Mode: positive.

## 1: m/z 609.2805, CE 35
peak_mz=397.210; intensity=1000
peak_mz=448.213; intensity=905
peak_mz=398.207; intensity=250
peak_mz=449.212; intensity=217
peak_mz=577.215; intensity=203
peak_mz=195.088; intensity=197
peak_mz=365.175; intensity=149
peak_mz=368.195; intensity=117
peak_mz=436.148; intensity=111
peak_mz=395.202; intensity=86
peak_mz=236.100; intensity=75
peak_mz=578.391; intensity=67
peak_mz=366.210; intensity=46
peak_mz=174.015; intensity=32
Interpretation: Best ion formula, uncertain: C33H41N2O9+. Retention 2834 s.
Peak assignments: 449.212 C31H29O3+ loss of C2H12N2O6 | 448.213 C27H30NO5+ loss of C6H11NO4 | 397.210 C23H29N2O4+ | 365.175 C23H25O4+ | 195.088 C7H15O6+
Structure candidates for C33H40N2O9 [M+H]+, most likely first: Reserpine, COC(=O)C1C2CC3c4[nH]c5cc(OC)ccc5c4CCN3CC2CC(OC(=O)c2cc(OC)c(OC)c(OC)c2)C1OC: 0.06 | Methoserpidine, COC(=O)C1C2CC3c4[nH]c5ccc(OC)cc5c4CCN3CC2CC(OC(=O)c2cc(OC)c(OC)c(OC)c2)C1OC: 0.06 | something else: 0.88

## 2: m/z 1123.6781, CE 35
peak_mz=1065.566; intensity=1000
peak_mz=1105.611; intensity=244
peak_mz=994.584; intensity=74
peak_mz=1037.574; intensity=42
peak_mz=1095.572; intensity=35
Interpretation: Best ion formula, uncertain: C60H92N8NaO11+. A better scan would help confirm this. Much of the strong signal is not assigned to this ion. Retention 2834 s.

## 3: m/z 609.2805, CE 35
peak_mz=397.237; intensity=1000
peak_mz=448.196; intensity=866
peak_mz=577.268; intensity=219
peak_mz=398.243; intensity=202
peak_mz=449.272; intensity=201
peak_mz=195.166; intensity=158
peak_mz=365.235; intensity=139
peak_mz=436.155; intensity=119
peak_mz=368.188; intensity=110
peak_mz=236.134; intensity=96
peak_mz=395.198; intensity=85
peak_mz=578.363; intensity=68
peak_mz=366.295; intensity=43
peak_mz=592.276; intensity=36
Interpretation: [M+H]+ of C33H40N2O9; best candidate, uncertain: Reserpine, COC(=O)C1C2CC3c4[nH]c5cc(OC)ccc5c4CCN3CC2CC(OC(=O)c2cc(OC)c(OC)c(OC)c2)C1OC. Retention 2836 s.
Peak assignments: 448.196 C23H30NO8+ loss of C10H11NO | 368.188 C22H26NO4+
Structure candidates for C33H40N2O9 [M+H]+, most likely first: Reserpine, COC(=O)C1C2CC3c4[nH]c5cc(OC)ccc5c4CCN3CC2CC(OC(=O)c2cc(OC)c(OC)c(OC)c2)C1OC: 0.62 | Methoserpidine, COC(=O)C1C2CC3c4[nH]c5ccc(OC)cc5c4CCN3CC2CC(OC(=O)c2cc(OC)c(OC)c(OC)c2)C1OC: 0.23 | something else: 0.15

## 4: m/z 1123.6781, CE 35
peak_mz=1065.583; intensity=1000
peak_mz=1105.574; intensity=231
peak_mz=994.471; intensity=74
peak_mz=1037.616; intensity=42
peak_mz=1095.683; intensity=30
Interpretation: Best ion formula, uncertain: C60H92N8NaO11+. A better scan would help confirm this. Much of the strong signal is not assigned to this ion. Retention 2836 s.

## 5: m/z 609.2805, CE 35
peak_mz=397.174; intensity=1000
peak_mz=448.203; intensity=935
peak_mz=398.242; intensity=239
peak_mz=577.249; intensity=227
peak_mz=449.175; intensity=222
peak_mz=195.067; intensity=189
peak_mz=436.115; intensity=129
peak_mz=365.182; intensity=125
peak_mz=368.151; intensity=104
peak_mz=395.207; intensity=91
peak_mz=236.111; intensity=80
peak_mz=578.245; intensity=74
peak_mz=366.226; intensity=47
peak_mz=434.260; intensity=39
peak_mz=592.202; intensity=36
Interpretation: [M+H]+ of C33H40N2O9; best candidate, uncertain: Reserpine, COC(=O)C1C2CC3c4[nH]c5cc(OC)ccc5c4CCN3CC2CC(OC(=O)c2cc(OC)c(OC)c(OC)c2)C1OC. Retention 2837 s.
Peak assignments: 577.249 C32H37N2O8+ loss of CH4O | 449.175 C30H25O4+ loss of C3H16N2O5 | 397.174 C22H25N2O5+ | 395.207 C21H31O7+ | 368.151 C21H22NO5+ | 366.226 C20H32NO5+ | 236.111 C9H18NO6+
Structure candidates for C33H40N2O9 [M+H]+, most likely first: Reserpine, COC(=O)C1C2CC3c4[nH]c5cc(OC)ccc5c4CCN3CC2CC(OC(=O)c2cc(OC)c(OC)c(OC)c2)C1OC: 0.56 | Methoserpidine, COC(=O)C1C2CC3c4[nH]c5ccc(OC)cc5c4CCN3CC2CC(OC(=O)c2cc(OC)c(OC)c(OC)c2)C1OC: 0.26 | something else: 0.18

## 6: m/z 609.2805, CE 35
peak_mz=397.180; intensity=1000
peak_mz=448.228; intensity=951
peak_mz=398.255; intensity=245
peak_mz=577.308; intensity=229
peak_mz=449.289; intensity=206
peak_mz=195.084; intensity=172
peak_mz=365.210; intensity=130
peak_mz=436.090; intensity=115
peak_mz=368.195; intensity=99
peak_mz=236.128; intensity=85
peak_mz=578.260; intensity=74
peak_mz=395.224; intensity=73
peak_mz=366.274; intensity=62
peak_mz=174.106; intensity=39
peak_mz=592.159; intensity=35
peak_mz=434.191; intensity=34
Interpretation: [M+H]+ of C33H40N2O9; best candidate, uncertain: Reserpine, COC(=O)C1C2CC3c4[nH]c5cc(OC)ccc5c4CCN3CC2CC(OC(=O)c2cc(OC)c(OC)c(OC)c2)C1OC. A better scan would help confirm this. Retention 2838 s.
Peak assignments: 448.228 C31H30NO2+ loss of C2H11NO7 | 397.180 C27H25O3+ | 236.128 C13H18NO3+
Structure candidates for C33H40N2O9 [M+H]+, most likely first: Reserpine, COC(=O)C1C2CC3c4[nH]c5cc(OC)ccc5c4CCN3CC2CC(OC(=O)c2cc(OC)c(OC)c(OC)c2)C1OC: 0.51 | Methoserpidine, COC(=O)C1C2CC3c4[nH]c5ccc(OC)cc5c4CCN3CC2CC(OC(=O)c2cc(OC)c(OC)c(OC)c2)C1OC: 0.10 | something else: 0.39

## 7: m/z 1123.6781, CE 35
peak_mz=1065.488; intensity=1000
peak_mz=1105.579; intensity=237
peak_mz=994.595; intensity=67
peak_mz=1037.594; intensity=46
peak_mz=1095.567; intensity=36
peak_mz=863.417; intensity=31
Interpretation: Best ion formula, uncertain: C60H92N8NaO11+. A better scan would help confirm this. Much of the strong signal is not assigned to this ion. Retention 2839 s.

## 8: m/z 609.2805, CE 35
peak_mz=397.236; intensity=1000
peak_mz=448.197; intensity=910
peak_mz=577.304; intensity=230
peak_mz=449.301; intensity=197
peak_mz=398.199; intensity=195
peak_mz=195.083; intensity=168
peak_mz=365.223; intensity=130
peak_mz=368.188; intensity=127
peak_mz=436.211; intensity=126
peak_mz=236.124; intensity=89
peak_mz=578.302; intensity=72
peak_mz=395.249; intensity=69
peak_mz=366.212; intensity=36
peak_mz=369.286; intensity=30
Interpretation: [M+H]+ of C33H40N2O9; best candidate, uncertain: Reserpine, COC(=O)C1C2CC3c4[nH]c5cc(OC)ccc5c4CCN3CC2CC(OC(=O)c2cc(OC)c(OC)c(OC)c2)C1OC. A better scan would help confirm this. Retention 2840 s.
Peak assignments: 449.301 C30H41O3+ loss of C3N2O6 | 448.197 C23H30NO8+ loss of C10H11NO | 436.211 C26H30NO5+ loss of C7H11NO4 | 395.249 C28H31N2+ | 368.188 C22H26NO4+
Structure candidates for C33H40N2O9 [M+H]+, most likely first: Reserpine, COC(=O)C1C2CC3c4[nH]c5cc(OC)ccc5c4CCN3CC2CC(OC(=O)c2cc(OC)c(OC)c(OC)c2)C1OC: 0.52 | Methoserpidine, COC(=O)C1C2CC3c4[nH]c5ccc(OC)cc5c4CCN3CC2CC(OC(=O)c2cc(OC)c(OC)c(OC)c2)C1OC: 0.21 | something else: 0.27

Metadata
Source given for the study: Cucurbita maxima
MS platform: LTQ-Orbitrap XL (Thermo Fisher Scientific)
This injection: treatment: raw; isolate: KDRI2022_SE67_CM0001; tissue: fruit
Dataset: LC-MS analysis of boiled squash
